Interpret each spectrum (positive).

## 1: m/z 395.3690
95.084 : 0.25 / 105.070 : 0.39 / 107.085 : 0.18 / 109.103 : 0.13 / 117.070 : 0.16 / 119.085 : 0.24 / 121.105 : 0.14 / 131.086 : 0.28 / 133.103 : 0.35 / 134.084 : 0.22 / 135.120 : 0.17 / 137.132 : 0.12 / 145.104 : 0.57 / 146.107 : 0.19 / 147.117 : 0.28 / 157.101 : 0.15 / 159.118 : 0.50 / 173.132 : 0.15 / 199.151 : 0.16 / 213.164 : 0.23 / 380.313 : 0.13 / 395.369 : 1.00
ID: Ion C29H47+, likely [M+H-2H2O]+ of C29H50O2; structure open. Class: Steroids and steroid derivatives. (p = 0.87). Elutes at 400 s.
Peak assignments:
95.084 C7H11+
105.070 C8H9+
107.085 C8H11+
109.103 C8H13+
117.070 C9H9+
119.085 C9H11+
131.086 C10H11+
133.103 C10H13+
137.132 C10H17+
147.117 C11H15+
157.101 C12H13+
159.118 C12H15+
173.132 C13H17+
213.164 C16H21+
395.369 C29H47+ precursor
Possible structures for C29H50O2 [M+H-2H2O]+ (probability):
Ikshusterol, CCC(CCC(C)C1CCC2C3C(O)C=C4CC(O)CCC4(C)C3CCC12C)C(C)C, p=0.13
none of these, p=0.87

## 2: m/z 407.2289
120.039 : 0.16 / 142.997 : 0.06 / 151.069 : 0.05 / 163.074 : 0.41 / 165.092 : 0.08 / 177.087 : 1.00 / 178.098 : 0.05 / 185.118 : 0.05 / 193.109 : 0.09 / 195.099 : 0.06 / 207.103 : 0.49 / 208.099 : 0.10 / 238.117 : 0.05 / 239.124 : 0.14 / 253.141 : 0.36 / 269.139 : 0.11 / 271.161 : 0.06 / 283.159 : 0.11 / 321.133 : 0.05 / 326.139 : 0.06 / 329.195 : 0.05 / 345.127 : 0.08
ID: Ion C15H31N6O7+, likely [M+H]+ of C15H30N6O7; structure open. This scan alone may not settle the call. (p = 0.70). Elutes at 207 s.
Peak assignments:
142.997 C5H3O5+
165.092 C10H13O2+
178.098 C9H12N3O+
185.118 C10H17O3+
208.099 C11H14NO3+
238.117 C6H16N5O5+
239.124 C8H19N2O6+
271.161 C8H23N4O6+
283.159 C9H23N4O6+
329.195 C13H25N6O4+
Possible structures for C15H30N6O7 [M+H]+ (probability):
COCOCN(COC)c1nc(N(CO)COC)nc(N(COC)COC)n1, p=0.31
none of these, p=0.69

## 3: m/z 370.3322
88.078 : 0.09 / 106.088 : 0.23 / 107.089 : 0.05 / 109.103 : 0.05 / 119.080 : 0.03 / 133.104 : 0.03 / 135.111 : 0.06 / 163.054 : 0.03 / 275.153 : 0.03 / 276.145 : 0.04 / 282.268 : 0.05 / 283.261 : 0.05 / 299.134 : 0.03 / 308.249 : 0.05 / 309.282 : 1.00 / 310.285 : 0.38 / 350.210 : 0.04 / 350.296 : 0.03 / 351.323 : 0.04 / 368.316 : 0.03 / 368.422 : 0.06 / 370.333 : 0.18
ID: Tentative formulas, best first: C22H44NO3+ (48% of fragment height). Top candidate: [M+H]+ of C22H43NO3. Under C22H44NO3+: assigned ions: 309.282 C20H37O2+, 283.261 C18H35O2+, 106.088 C4H12NO2+. Elutes at 352 s.

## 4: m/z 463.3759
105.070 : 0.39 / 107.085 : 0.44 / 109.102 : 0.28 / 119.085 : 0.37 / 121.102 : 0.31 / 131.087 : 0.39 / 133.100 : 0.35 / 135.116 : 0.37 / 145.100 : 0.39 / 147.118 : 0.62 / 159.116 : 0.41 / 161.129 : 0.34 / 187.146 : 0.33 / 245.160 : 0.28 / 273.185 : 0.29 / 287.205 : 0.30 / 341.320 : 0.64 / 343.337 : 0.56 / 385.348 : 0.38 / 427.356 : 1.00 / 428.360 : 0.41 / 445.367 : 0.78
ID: Ion formula probably C29H51O4+. This scan alone may not settle the call. (p = 0.71). Elutes at 453 s.
Peak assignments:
105.070 C8H9+
107.085 C8H11+
109.102 C8H13+
119.085 C9H11+
121.102 C9H13+
131.087 C10H11+
133.100 C10H13+
135.116 C10H15+
145.100 C11H13+
147.118 C11H15+
159.116 C12H15+
187.146 C14H19+
341.320 C25H41+
343.337 C25H43+
385.348 C27H45O+
427.356 C29H47O2+
445.367 C29H49O3+

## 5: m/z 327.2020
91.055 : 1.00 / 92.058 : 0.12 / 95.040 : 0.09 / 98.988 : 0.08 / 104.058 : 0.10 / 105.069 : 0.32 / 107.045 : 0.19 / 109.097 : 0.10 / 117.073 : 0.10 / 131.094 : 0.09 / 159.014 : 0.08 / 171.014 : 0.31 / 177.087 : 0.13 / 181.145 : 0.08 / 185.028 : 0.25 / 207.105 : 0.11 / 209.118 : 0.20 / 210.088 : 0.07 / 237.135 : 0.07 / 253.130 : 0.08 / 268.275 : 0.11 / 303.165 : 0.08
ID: Not annotated. Elutes at 300 s.

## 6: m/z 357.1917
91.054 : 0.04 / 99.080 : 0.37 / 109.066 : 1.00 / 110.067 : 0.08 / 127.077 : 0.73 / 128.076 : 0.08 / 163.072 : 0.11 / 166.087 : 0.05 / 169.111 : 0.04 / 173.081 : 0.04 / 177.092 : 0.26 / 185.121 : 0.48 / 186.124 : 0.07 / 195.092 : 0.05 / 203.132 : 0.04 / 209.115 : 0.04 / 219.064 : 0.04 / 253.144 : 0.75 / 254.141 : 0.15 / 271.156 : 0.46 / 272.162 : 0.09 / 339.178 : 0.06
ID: Tentative formulas, best first: C17H30N2O4P+ (94% of fragment height). By mass alone: 127.077 C7H11O2+. Elutes at 239 s.

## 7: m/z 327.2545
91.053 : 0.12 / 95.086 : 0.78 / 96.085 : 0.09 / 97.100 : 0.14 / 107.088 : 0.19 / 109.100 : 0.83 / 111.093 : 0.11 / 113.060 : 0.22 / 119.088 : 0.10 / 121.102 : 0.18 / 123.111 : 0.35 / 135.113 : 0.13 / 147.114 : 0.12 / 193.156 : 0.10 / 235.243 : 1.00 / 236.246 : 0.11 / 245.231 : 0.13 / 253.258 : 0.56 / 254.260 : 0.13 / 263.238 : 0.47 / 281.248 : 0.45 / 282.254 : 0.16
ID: Ion C19H35O4+, likely [M+H]+ of C19H34O4; structure open. (p = 0.78). Elutes at 392 s.
Peak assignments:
91.053 C7H7+
95.086 C7H11+
97.100 C7H13+
109.100 C8H13+
113.060 C6H9O2+
121.102 C9H13+
235.243 C17H31+
263.238 C18H31O+
281.248 C18H33O2+

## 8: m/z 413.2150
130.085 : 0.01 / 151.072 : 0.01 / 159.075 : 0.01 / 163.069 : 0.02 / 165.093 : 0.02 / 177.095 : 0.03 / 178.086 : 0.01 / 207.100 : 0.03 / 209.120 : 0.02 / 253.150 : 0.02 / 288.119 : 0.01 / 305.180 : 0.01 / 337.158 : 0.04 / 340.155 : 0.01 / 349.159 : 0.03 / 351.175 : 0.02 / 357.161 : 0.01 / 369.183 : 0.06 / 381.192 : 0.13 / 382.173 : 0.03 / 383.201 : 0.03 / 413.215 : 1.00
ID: Ion formula probably C15H30N6NaO6+. Class: Organonitrogen compounds. (p = 0.59). Elutes at 198 s.
Peak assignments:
337.158 C12H22N6NaO4+
369.183 C13H26N6NaO5+
382.173 C14H25N5NaO6+
383.201 C14H28N6NaO5+
413.215 C15H30N6NaO6+ precursor

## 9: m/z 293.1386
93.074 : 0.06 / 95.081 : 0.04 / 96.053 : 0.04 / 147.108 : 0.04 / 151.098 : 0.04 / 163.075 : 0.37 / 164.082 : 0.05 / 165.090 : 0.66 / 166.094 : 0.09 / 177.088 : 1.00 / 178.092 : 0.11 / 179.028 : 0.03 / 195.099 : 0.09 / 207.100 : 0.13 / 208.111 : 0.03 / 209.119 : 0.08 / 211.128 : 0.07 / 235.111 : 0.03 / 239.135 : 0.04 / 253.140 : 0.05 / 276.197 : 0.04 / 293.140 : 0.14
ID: No confident match or formula. Elutes at 217 s.

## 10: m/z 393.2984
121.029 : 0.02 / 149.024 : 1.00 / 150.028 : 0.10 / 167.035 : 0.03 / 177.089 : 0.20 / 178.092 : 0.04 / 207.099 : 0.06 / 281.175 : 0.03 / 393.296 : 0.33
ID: Ion C22H42NaO4+, likely [M+Na]+ of C22H42O4; structure open. Elutes at 480 s.

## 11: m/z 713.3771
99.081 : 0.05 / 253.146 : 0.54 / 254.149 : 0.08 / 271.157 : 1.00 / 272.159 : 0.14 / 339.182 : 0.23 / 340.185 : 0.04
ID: Tentative formulas, best first: C36H57O14+ (97% of fragment height). Elutes at 290 s.

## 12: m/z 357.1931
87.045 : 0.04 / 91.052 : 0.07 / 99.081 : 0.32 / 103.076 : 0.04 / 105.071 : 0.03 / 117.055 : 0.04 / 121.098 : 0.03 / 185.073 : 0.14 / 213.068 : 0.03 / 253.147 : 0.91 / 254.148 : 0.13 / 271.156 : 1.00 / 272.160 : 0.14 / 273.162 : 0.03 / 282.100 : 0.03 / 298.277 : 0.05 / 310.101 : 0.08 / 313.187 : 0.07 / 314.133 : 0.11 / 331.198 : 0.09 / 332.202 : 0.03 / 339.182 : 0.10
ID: Tentative formulas, best first: C19H25N4O3+ (77% of fragment height). Mass differences fit H2O to 339.182. Elutes at 287 s.

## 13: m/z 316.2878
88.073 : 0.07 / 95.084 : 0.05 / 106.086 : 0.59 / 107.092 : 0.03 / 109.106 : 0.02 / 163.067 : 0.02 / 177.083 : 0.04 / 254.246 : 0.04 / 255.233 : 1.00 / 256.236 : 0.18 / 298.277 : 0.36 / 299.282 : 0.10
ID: [M+H]+ of C18H37NO3; probably N,N-bis(2-hydroxyethyl)tetradecanamide, CCCCCCCCCCCCCC(=O)N(CCO)CCO or a near isomer. Class: Fatty Acyls. (p = 0.74). Elutes at 326 s.
Peak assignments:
95.084 C7H11+
106.086 C4H12NO2+
254.246 C16H32NO+
255.233 C16H31O2+
298.277 C18H36NO2+
Possible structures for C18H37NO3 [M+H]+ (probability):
N,N-bis(2-hydroxyethyl)tetradecanamide, CCCCCCCCCCCCCC(=O)N(CCO)CCO, p=0.74
none of these, p=0.26

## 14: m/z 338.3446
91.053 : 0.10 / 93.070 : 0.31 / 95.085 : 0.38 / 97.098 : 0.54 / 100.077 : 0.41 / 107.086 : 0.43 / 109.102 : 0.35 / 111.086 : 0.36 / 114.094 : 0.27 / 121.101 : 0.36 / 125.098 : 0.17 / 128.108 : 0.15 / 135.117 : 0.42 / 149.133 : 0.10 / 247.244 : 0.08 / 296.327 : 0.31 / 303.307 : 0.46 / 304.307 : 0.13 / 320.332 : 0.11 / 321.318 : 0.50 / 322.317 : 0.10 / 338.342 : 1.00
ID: A weak lead: FA 22:1 amide, C22H43NO, [M+H]+. (p = 0.59). Elutes at 485 s.
Peak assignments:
91.053 C7H7+
93.070 C7H9+
95.085 C7H11+
100.077 C5H10NO+
107.086 C8H11+
109.102 C8H13+
121.101 C9H13+
125.098 C8H13O+
128.108 C7H14NO+
135.117 C10H15+
149.133 C11H17+
303.307 C22H39+
320.332 C22H42N+
321.318 C22H41O+
338.342 C22H44NO+ precursor

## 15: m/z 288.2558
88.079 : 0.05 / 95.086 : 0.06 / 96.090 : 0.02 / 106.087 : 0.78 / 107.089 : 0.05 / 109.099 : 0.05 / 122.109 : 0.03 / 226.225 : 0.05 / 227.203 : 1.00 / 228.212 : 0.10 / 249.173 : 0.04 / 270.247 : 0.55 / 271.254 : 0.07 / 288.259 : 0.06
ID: [M+H]+ of C16H33NO3; probably Lauryl diethanolamide, CCCCCCCCCCCC(=O)N(CCO)CCO or a near isomer. Class: Fatty Acyls. (p = 0.83). Elutes at 280 s.
Peak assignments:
95.086 C7H11+
106.087 C4H12NO2+
227.203 C14H27O2+
Possible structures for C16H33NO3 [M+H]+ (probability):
Lauryl diethanolamide, CCCCCCCCCCCC(=O)N(CCO)CCO, p=0.83
none of these, p=0.17

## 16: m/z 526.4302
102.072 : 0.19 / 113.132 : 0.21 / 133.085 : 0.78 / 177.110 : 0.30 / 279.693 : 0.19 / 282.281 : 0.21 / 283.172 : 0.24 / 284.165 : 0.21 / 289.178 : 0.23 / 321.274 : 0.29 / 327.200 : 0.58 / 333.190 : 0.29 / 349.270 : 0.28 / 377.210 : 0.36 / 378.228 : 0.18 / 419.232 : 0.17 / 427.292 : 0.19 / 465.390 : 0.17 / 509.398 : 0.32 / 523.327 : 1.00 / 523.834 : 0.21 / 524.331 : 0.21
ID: Mass differences fit NH3 to 509.398. By mass alone: 113.132 C8H17+. Elutes at 392 s.

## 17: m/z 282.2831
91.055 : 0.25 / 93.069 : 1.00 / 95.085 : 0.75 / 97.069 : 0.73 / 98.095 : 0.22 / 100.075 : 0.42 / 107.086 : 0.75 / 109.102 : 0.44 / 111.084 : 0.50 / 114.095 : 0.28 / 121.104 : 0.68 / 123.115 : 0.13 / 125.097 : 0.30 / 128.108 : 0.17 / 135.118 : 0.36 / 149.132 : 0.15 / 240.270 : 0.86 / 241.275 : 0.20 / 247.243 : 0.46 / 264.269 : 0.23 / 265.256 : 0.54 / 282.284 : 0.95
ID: Tentative formulas, best first: C18H36NO+ (78% of fragment height). Top candidate: [M+H]+ of C18H35NO. Under C18H36NO+: main product ions: 265.256 C18H33O+, 264.269 C18H34N+, 247.243 C18H31+, 240.270 C16H34N+, 149.132 C11H17+, 135.118 C10H15+, 128.108 C7H14NO+, 125.097 C8H13O+, 109.102 C8H13+, 107.086 C8H11+, 100.075 C5H10NO+, 98.095 C6H12N+, 95.085 C7H11+, 93.069 C7H9+, 91.055 C7H7+. Mass differences fit NH3 to 265.256, H2O to 264.269, H2O + NH3 to 247.243, C2H2O to 240.270. Elutes at 412 s.

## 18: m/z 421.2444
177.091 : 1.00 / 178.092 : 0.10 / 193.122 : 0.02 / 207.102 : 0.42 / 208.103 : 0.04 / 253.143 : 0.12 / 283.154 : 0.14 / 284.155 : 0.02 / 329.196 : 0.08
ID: Likely COCOCN(COC)c1nc(N(COC)COC)nc(N(COC)COC)n1 (C16H32N6O7, [M+H]+). Class: Organonitrogen compounds. (p = 0.76). Elutes at 207 s.
Peak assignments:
207.102 C12H15O3+
329.196 C13H25N6O4+
Possible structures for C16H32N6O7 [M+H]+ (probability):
COCOCN(COC)c1nc(N(COC)COC)nc(N(COC)COC)n1, p=0.76
none of these, p=0.24

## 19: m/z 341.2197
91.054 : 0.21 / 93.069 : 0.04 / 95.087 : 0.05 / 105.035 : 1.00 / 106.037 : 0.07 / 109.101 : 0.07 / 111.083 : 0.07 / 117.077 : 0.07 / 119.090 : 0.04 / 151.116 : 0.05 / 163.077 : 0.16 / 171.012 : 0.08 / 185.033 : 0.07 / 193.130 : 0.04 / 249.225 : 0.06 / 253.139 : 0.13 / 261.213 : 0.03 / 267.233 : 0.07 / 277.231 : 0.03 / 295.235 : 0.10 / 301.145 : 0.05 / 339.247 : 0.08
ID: Ion formula probably C15H33O8+. This spectrum alone may not be enough to confirm it. (p = 0.58). Elutes at 337 s.
Peak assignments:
91.054 C7H7+
93.069 C7H9+
95.087 C7H11+
105.035 C7H5O+
109.101 C8H13+
163.077 C10H11O2+
171.012 C3H7O8+

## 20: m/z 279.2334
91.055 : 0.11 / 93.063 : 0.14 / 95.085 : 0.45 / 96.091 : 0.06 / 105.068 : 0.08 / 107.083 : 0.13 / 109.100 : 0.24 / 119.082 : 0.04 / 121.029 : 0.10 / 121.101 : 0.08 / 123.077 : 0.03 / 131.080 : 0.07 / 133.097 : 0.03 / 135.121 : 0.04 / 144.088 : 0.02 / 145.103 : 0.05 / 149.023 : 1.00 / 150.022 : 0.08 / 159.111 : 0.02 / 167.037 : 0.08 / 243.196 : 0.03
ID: Ion formula C18H31O2+; adduct and structure open. This scan alone may not settle the call. Some main peaks are unassigned, so the spectrum may be mixed. Elutes at 326 s.

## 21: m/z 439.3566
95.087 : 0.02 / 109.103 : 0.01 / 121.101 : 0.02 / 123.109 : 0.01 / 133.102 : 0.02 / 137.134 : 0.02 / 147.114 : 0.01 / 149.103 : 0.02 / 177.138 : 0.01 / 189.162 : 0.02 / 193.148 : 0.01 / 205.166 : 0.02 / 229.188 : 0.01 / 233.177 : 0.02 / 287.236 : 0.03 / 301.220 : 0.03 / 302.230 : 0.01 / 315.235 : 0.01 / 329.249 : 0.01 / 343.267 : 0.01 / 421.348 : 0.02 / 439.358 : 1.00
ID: Ion formula C30H47O2+; adduct and structure open. This scan alone may not settle the call. Elutes at 476 s.

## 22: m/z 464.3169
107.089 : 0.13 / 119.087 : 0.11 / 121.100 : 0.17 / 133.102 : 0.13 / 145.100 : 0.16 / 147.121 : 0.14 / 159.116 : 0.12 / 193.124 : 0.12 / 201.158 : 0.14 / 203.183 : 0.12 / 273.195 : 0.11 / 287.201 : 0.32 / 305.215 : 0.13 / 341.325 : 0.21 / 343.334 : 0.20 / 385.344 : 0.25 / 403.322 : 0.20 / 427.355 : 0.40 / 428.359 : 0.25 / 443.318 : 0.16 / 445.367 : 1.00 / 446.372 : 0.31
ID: Not annotated. Elutes at 377 s.

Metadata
Species named by the depositors: Actinomyces
Mass spectrometer: micrOTOF-Q II
Treatment: monoculture
Data set: Marine Actinos including LomC and Lym standards
Accession: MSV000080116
